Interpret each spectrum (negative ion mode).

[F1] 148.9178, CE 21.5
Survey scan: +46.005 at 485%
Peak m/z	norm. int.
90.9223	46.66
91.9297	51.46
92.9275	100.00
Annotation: Reads as inorganic or metal-containing ion. Elutes at 9.9 min.

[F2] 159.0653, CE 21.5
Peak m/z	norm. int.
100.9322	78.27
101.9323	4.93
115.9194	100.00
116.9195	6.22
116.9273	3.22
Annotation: Reads as inorganic or metal-containing ion. The spectrum may be mixed. Elutes at 10.0 min.

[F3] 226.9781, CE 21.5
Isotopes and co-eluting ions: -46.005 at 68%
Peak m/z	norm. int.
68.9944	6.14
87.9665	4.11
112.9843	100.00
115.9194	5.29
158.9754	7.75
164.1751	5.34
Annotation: Reads as inorganic or metal-containing ion. This scan alone may not settle the call. Elutes at 9.8 min.

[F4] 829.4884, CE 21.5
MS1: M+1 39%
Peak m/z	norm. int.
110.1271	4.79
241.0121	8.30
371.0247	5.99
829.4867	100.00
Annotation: Tentatively the lipid PI 34:4 (C43H75O13P, [M-H]-). Elutes at 10.0 min.

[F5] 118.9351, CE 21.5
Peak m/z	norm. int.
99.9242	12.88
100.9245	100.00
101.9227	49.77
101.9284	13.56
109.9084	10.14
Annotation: Reads as inorganic or metal-containing ion. The spectrum may be mixed. Elutes at 9.9 min.

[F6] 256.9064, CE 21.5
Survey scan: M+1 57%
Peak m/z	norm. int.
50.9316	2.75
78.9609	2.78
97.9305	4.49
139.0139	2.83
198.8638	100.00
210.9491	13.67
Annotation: Reads as inorganic or metal-containing ion. This scan alone may not settle the call. Elutes at 9.9 min.

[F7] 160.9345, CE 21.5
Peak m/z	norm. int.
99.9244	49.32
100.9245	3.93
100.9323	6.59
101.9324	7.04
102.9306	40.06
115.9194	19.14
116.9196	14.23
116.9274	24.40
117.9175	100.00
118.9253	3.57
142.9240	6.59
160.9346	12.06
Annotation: Reads as inorganic or metal-containing ion. The spectrum may be mixed. Elutes at 9.9 min.

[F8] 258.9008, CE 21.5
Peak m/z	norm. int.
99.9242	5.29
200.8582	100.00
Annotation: Reads as inorganic or metal-containing ion. This scan alone may not settle the call. Elutes at 9.9 min.

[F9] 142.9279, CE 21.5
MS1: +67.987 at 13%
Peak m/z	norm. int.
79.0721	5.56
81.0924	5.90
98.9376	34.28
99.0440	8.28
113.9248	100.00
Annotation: Reads as inorganic or metal-containing ion. Elutes at 9.9 min.

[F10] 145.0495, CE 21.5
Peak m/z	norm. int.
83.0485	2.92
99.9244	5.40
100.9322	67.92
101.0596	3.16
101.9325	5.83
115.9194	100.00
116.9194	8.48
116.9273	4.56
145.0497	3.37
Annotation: Reads as inorganic or metal-containing ion. The spectrum may be mixed. Elutes at 9.9 min.

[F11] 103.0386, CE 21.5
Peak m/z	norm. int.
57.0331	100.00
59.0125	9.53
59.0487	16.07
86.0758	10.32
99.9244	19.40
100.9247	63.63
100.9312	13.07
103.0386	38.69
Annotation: Neutral losses: CH2O2 to 57.0331. Formula: undetermined. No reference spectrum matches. The spectrum may be mixed. Elutes at 9.9 min.

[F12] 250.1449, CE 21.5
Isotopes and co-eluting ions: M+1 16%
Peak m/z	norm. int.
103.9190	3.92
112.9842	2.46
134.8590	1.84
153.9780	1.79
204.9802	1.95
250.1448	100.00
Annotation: Reads as inorganic or metal-containing ion. This scan alone may not settle the call. Elutes at 10.0 min.

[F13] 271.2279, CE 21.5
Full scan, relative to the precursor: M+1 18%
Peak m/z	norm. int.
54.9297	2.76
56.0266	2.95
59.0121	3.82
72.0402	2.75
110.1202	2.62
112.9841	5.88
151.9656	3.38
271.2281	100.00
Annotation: Tentative composition C16H31O3-. Elutes at 9.9 min.

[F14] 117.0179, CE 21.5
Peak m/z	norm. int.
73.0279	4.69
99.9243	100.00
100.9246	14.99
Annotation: Reads as inorganic or metal-containing ion. The spectrum may be mixed. Elutes at 9.9 min.

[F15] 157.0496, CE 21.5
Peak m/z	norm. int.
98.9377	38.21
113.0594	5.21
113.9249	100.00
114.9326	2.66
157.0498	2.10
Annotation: Reads as inorganic or metal-containing ion. The spectrum may be mixed. Elutes at 9.9 min.

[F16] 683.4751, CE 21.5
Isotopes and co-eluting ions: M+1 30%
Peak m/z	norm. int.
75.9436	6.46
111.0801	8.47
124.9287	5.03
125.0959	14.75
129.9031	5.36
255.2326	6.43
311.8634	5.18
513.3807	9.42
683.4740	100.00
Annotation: The ion is C38H67O10-. This scan alone may not settle the call. Elutes at 9.9 min.

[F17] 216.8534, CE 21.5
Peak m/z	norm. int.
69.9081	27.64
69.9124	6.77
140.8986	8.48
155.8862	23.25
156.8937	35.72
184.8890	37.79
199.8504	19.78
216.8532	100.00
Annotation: Reads as inorganic or metal-containing ion. The spectrum may be mixed. Elutes at 9.9 min.

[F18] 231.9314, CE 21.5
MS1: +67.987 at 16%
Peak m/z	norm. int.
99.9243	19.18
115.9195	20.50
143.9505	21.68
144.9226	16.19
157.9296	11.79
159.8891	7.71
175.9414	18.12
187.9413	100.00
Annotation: Reads as inorganic or metal-containing ion. Elutes at 9.9 min.

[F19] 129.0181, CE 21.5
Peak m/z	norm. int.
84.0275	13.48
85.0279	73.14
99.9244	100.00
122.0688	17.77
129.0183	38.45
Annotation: Reads as inorganic or metal-containing ion. This scan alone may not settle the call. The spectrum may be mixed. Elutes at 10.0 min.

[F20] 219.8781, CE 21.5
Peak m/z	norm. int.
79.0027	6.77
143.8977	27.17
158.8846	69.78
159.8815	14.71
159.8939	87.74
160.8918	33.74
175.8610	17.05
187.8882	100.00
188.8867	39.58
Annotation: Reads as inorganic or metal-containing ion. Elutes at 9.8 min.

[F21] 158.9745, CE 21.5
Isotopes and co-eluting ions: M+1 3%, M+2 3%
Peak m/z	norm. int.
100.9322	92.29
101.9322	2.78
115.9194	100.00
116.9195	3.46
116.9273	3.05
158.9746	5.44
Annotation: Reads as inorganic or metal-containing ion. Elutes at 10.0 min.

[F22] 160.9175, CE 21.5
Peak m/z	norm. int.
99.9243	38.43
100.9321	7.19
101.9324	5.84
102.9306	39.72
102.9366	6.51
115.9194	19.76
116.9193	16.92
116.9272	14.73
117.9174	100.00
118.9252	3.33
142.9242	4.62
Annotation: Reads as inorganic or metal-containing ion. The spectrum may be mixed. Elutes at 9.8 min.

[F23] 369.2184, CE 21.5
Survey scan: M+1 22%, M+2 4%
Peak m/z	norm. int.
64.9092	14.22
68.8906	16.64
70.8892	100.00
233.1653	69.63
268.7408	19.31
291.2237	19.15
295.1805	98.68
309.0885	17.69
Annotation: Tentative composition C22H29N2O3-. This scan alone may not settle the call. Much of the strong signal is not assigned to this ion. Elutes at 9.9 min.

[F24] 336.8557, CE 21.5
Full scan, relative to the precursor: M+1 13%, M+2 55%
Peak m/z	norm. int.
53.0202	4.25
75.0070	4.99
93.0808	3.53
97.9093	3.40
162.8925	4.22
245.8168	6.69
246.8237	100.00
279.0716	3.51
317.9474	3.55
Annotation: Reads as inorganic or metal-containing ion. Elutes at 9.9 min.

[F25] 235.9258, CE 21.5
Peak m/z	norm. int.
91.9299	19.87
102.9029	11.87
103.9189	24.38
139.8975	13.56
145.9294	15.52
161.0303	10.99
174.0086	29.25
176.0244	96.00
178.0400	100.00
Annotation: Reads as inorganic or metal-containing ion. This scan alone may not settle the call. The spectrum may be mixed. Elutes at 9.9 min.

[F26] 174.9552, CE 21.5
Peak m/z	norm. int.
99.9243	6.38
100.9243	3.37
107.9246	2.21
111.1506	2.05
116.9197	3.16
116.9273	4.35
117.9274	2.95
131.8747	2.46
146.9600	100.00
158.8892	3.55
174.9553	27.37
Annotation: Reads as inorganic or metal-containing ion. Elutes at 9.9 min.

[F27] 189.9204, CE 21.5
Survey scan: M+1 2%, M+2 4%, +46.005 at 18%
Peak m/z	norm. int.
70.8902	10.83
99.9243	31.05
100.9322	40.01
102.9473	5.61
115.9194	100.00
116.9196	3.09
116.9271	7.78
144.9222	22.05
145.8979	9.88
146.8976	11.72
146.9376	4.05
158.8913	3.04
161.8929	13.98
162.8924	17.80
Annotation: Reads as inorganic or metal-containing ion. Elutes at 9.9 min.

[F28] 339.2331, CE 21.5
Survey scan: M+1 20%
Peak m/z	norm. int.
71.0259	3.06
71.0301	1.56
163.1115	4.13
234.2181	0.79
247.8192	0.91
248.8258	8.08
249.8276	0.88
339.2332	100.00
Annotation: The ion is C23H31O2-. This scan alone may not settle the call. Elutes at 10.0 min.

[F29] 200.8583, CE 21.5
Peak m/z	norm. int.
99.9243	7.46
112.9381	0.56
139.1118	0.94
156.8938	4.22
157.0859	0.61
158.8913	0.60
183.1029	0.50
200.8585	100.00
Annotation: Reads as inorganic or metal-containing ion. Elutes at 9.9 min.

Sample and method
Source: Solanum lycopersicum
Acquired on: Thermo Q Exactive Plus Orbitrap
Preparation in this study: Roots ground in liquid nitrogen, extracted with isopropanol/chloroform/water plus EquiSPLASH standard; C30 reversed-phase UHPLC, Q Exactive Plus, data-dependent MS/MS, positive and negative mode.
Sample: material: roots; extract: isopropanol/chloroform/methanol lipid extraction; treatment: control (no waterlogging); strain: Moneymaker; method: C30 reversed phase, negative mode
Study: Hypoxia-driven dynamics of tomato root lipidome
